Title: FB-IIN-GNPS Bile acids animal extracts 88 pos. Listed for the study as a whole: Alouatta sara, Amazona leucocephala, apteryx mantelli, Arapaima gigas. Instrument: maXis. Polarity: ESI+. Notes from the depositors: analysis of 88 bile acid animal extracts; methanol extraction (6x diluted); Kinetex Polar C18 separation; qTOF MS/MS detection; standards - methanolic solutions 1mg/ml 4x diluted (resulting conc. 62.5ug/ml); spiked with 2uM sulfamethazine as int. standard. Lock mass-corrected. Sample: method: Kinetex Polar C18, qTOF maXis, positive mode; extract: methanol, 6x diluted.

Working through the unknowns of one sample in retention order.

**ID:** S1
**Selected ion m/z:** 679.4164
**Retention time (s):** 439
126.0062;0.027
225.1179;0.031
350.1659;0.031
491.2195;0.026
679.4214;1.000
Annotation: Ion formula C39H60NaO8+; adduct and structure open. This ion alone may not settle the call.

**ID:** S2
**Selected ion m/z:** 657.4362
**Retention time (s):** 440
163.1135;0.202
219.1731;0.164
267.1222;1.000 C14H19O5+
268.1238;0.123
323.1857;0.929 C18H27O5+
324.1869;0.192
415.1777;0.076
433.1819;0.086
471.2415;0.108
527.2979;0.186
Annotation: Tentatively CC(C)(C)c1cc(CCC(=O)OCC(CO)(CO)COC(=O)CCc2cc(C(C)(C)C)c(O)c(C(C)(C)C)c2)cc(C(C)(C)C)c1O (C39H60O8, [M+H]+).
Chance of each structure for C39H60O8 [M+H]+: CC(C)(C)c1cc(CCC(=O)OCC(CO)(CO)COC(=O)CCc2cc(C(C)(C)C)c(O)c(C(C)(C)C)c2)cc(C(C)(C)C)c1O, p=64%; CC(C)(C)c1cc(CCC(=O)OCC(C)(COC(=O)CCc2cc(C(C)(C)C)c(O)c(C(C)(C)C)c2)C(O)O)cc(C(C)(C)C)c1O, p=7%; other, p=29%

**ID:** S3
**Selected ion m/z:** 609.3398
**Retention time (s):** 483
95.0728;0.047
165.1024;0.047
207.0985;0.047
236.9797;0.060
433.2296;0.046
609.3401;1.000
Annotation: Likely siloxane background ion. This scan alone may not settle the call.
